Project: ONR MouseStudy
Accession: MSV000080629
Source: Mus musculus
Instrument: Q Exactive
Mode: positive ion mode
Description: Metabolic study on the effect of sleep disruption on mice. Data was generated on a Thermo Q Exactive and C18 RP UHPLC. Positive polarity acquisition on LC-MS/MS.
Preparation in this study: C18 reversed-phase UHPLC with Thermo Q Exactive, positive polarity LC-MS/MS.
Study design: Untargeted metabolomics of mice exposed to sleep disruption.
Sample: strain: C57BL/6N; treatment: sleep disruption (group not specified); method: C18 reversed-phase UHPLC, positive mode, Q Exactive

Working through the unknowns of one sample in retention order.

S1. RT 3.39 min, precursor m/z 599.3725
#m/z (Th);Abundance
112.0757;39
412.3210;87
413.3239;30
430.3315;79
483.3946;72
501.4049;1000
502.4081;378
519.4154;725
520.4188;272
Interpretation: Neutral losses: SO3 to 519.4154. Assigned ions: 519.4154 C31H55N2O4+, 501.4049 C31H53N2O3+, 412.3210 C27H42NO2+. Ion C31H55N2O7S+, likely [M+H]+ of C31H54N2O7S; structure open.

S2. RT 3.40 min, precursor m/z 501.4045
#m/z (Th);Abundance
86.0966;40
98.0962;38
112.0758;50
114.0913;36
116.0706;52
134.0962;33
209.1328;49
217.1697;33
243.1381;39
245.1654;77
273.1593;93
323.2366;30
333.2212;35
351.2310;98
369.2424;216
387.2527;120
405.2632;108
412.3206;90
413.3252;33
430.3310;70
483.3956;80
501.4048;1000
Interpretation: Neutral losses: H2O to 483.3956. Small ions: 134.0962 C9H12N+, 116.0706 C5H10NO2+, 98.0962 C6H12N+, 86.0966 C5H12N+. Possible markers: 86.0966 (leucine or isoleucine immonium).

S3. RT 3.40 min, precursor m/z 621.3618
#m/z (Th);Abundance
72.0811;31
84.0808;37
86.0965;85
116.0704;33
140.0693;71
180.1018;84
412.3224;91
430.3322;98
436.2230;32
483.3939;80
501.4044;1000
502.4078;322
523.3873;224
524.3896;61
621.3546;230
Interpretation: Neutral losses: H3PO4 to 523.3873. Small ions: 86.0965 C5H12N+.

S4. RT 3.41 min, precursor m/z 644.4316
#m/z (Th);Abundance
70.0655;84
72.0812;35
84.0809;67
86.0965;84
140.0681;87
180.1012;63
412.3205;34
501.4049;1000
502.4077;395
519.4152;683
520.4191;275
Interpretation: Small ions: 86.0965 C5H12N+, 84.0809 C5H10N+, 70.0655 C4H8N+.

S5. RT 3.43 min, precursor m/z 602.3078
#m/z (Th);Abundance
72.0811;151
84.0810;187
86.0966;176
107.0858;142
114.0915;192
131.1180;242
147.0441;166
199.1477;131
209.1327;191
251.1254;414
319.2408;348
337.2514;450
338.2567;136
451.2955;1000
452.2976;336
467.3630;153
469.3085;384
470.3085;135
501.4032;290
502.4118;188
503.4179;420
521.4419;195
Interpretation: Ion formula probably C28H48N3O9S+. This spectrum alone may not be enough to confirm it.

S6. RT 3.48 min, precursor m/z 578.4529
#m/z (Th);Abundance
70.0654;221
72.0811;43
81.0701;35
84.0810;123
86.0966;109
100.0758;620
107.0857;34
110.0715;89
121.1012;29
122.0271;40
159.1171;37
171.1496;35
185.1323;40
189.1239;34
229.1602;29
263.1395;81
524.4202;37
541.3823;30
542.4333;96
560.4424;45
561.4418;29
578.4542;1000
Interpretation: Neutral losses: 2 H2O to 542.4333. Fragments: 100.0758 C5H10NO+, 70.0654 C4H8N+. Tentatively N-acetyl-spermidine-CA, CC(=O)NCCCCNCCCNC(=O)CCC(C)C1CCC2C3C(O)CC4CC(O)CCC4(C)C3CC(O)C12C or a related isomer (C33H59N3O5, [M+H]+).
Chance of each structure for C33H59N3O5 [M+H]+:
14% N-acetyl-spermidine-CA, CC(=O)NCCCCNCCCNC(=O)CCC(C)C1CCC2C3C(O)CC4CC(O)CCC4(C)C3CC(O)C12C
86% something else

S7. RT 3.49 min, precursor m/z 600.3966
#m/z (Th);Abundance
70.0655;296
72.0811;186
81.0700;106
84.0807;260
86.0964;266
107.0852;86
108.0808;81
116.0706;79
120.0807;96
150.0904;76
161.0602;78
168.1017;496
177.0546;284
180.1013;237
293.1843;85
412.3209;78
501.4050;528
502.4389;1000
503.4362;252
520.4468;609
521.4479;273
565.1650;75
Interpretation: Small ions: 120.0807 C8H10N+, 108.0808 C7H10N+, 107.0852 C8H11+, 86.0964 C5H12N+, 84.0807 C5H10N+, 81.0700 C6H9+, 72.0811 C4H10N+, 70.0655 C4H8N+. Possible markers: 86.0964 (leucine or isoleucine immonium), 84.0807 (lysine or pipecolate immonium), 70.0655 (proline immonium).

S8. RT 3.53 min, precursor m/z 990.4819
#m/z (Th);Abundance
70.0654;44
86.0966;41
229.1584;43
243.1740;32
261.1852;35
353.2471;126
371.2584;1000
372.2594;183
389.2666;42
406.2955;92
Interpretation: Ion formula probably C51H64N11O10+. This spectrum alone may not be enough to confirm it.

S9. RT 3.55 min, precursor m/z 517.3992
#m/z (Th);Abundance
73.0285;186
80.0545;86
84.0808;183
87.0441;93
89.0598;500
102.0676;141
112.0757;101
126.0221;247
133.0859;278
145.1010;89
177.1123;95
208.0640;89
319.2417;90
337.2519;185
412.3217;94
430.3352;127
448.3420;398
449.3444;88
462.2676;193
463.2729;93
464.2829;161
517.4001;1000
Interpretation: Small ions: 145.1010 C11H13+, 89.0598 C4H9O2+, 87.0441 C4H7O2+, 84.0808 C5H10N+, 73.0285 C3H5O2+. Possible markers: 89.0598 (polyethylene glycol unit), 84.0808 (lysine or pipecolate immonium).

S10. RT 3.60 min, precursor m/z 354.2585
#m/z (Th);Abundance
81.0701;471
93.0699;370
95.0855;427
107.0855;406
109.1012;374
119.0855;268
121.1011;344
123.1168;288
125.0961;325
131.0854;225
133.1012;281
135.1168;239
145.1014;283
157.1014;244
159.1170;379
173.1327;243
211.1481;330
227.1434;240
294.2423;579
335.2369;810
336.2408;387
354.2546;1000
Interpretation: Small ions: 145.1014 C11H13+, 123.1168 C9H15+, 119.0855 C9H11+, 109.1012 C8H13+, 107.0855 C8H11+, 95.0855 C7H11+, 93.0699 C7H9+, 81.0701 C6H9+.

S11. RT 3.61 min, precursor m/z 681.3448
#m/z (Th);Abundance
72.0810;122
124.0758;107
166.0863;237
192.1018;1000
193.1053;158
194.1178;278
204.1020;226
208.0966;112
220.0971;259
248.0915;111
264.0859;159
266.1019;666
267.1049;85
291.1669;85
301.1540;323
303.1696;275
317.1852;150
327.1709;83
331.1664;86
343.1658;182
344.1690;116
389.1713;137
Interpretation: Small ions: 72.0810 C4H10N+.

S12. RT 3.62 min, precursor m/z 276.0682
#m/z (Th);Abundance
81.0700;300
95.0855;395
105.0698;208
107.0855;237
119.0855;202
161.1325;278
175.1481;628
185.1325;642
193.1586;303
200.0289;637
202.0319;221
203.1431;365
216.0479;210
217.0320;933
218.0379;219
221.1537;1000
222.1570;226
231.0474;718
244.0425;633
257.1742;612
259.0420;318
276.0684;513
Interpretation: Neutral losses: NH3 to 259.0420, CH4O to 244.0425, CH3NO to 231.0474, C2H4O2 to 216.0479. Ion formula probably C14H14NO3S+. This scan alone may not settle the call.

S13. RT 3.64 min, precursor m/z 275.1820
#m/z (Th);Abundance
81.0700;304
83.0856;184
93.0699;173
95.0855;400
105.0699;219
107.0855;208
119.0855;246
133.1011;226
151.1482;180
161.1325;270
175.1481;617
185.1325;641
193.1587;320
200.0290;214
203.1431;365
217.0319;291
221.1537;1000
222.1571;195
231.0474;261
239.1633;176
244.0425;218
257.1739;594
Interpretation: Small ions: 161.1325 C12H17+, 151.1482 C11H19+, 119.0855 C9H11+, 107.0855 C8H11+, 105.0699 C8H9+, 95.0855 C7H11+, 83.0856 C6H11+, 81.0700 C6H9+.

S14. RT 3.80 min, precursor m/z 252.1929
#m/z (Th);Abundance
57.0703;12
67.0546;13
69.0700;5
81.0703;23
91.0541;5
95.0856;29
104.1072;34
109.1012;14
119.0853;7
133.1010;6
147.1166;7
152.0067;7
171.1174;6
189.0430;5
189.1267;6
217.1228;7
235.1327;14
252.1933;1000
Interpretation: Ion C13H27NNaO2+, likely [M+Na]+ of C13H27NO2; structure open. This ion alone may not settle the call.

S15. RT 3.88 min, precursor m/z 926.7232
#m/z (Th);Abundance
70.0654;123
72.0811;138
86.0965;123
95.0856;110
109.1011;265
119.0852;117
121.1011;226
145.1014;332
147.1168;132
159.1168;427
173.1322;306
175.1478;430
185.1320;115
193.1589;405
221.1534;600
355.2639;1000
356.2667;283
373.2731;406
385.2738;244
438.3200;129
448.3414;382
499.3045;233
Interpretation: Small ions: 173.1322 C13H17+, 159.1168 C12H15+, 147.1168 C11H15+, 145.1014 C11H13+, 109.1011 C8H13+, 86.0965 C5H12N+, 72.0811 C4H10N+, 70.0654 C4H8N+.

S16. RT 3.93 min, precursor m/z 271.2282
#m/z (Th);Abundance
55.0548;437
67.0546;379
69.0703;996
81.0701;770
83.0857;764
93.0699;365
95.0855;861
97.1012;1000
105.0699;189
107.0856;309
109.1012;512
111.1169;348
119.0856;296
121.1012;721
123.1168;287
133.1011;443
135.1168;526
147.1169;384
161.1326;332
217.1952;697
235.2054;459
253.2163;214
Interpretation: Ion formula C16H31O3+; adduct and structure open.

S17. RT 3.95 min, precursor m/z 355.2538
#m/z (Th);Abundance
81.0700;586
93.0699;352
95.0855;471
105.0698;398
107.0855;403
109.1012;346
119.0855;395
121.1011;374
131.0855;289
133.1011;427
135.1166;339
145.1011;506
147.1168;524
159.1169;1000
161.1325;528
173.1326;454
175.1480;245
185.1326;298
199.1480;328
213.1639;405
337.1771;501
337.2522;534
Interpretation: Small ions: 147.1168 C11H15+, 145.1011 C11H13+, 119.0855 C9H11+, 107.0855 C8H11+, 105.0698 C8H9+, 95.0855 C7H11+, 93.0699 C7H9+, 81.0700 C6H9+.

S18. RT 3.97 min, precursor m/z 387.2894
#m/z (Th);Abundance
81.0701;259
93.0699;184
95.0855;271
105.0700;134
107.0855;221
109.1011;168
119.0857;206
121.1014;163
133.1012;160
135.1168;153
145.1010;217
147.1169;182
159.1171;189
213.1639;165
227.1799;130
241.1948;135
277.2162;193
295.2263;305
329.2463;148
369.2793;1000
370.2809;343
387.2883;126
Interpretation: Neutral losses: H2O to 369.2793. Assigned ions: 369.2793 C25H37O2+, 295.2263 C18H31O3+. Likely Cholic Acid, Methyl Ester, COC(=O)CCC(C)C1CCC2C3C(O)CC4CC(O)CCC4(C)C3CC(O)C12C (C25H42O5, [M+H-2H2O]+).
Chance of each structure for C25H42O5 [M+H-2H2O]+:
85% Cholic Acid, Methyl Ester, COC(=O)CCC(C)C1CCC2C3C(O)CC4CC(O)CCC4(C)C3CC(O)C12C
15% something else

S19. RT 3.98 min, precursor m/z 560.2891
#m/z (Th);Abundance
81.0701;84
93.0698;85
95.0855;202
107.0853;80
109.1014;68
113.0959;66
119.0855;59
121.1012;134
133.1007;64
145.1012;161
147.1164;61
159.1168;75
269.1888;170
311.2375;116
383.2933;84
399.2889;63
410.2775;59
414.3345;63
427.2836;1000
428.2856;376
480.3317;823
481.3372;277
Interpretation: Neutral losses: SO3 to 480.3317. Small ions: 159.1168 C12H15+, 147.1164 C11H15+, 145.1012 C11H13+, 109.1014 C8H13+, 107.0853 C8H11+, 95.0855 C7H11+, 93.0698 C7H9+, 81.0701 C6H9+. Ranked ion formulas (unconfirmed): C27H48NO7P2+ (score 0.16, explains 100%).

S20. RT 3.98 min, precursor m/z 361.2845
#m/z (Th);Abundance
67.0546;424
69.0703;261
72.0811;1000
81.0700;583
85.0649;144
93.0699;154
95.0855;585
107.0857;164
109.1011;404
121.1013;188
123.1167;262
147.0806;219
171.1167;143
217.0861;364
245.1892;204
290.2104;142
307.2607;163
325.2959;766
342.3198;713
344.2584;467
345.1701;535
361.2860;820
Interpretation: Neutral losses: NH3 to 344.2584. Fragment formulas: 95.0855 C7H11+, 81.0700 C6H9+, 72.0811 C4H10N+. Ion formula probably C22H37N2O2+.

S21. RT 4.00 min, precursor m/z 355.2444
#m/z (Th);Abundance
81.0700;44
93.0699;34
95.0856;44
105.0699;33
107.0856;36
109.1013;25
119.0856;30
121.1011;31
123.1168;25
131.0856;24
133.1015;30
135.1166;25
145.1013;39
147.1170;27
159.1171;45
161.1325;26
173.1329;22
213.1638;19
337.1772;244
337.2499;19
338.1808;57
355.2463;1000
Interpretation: Small ions: 159.1171 C12H15+, 145.1013 C11H13+, 119.0856 C9H11+, 107.0856 C8H11+, 105.0699 C8H9+, 95.0856 C7H11+, 93.0699 C7H9+, 81.0700 C6H9+.

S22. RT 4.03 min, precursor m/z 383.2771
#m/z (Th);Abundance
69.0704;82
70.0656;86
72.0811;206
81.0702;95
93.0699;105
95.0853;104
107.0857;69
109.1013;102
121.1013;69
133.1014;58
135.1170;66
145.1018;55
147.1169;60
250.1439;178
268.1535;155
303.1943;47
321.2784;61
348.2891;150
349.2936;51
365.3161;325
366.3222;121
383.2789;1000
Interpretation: Small ions: 109.1013 C8H13+, 107.0857 C8H11+, 95.0853 C7H11+, 93.0699 C7H9+, 81.0702 C6H9+, 72.0811 C4H10N+, 70.0656 C4H8N+, 69.0704 C5H9+. Possible markers: 70.0656 (proline immonium).
